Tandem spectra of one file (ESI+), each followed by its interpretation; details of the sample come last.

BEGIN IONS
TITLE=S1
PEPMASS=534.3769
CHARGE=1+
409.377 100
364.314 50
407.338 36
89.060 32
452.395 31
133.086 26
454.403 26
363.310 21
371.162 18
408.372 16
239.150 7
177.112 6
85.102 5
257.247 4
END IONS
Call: Ion formula probably C26H57KNO7+. Another ion of the same compound would help confirm this. Retention time: 5.5 min.

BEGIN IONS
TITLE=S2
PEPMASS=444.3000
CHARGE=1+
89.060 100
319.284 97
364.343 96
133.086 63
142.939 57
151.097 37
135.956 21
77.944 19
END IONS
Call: Neutral losses: SO3 to 364.343. Low-mass fragments fit 151.097 C6H15O4+, 89.060 C4H9O2+. Retention time: 5.2 min.

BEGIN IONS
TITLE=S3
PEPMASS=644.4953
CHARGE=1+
89.060 100 C4H9O2+
133.086 62
177.112 18 C8H17O4+
85.101 14 C6H13+
519.376 10
519.496 8
517.370 8
501.483 7
257.248 7 C16H33O2+
301.274 7 C18H37O3+
117.091 7 C6H13O2+
97.102 6 C7H13+
644.500 5 precursor
87.044 5 C4H7O2+
END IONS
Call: Tentatively CCCCCCCCCCCCOCCOCCOCCOCCOCCOCCOCCOCCOCCOCCO or a related isomer (C32H66O11, [M+NH4]+). Confidence 0.65. Retention time: 5.7 min.
Structure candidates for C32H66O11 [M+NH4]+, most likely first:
- CCCCCCCCCCCCOCCOCCOCCOCCOCCOCCOCCOCCOCCOCCO (0.65)
- CC(C)CC(C)CC(CC(C)C)OCCOCCOCCOCCOCCOCCOCCOCCOCCOCCO (0.03)
- other (0.32)

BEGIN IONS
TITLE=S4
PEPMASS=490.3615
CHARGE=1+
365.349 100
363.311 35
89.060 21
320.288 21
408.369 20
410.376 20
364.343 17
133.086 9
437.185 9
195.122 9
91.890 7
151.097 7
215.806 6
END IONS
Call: Low-mass fragments fit 151.097 C6H15O4+, 89.060 C4H9O2+. Retention time: 5.2 min.

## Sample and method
Acquired on: Q Exactive
Study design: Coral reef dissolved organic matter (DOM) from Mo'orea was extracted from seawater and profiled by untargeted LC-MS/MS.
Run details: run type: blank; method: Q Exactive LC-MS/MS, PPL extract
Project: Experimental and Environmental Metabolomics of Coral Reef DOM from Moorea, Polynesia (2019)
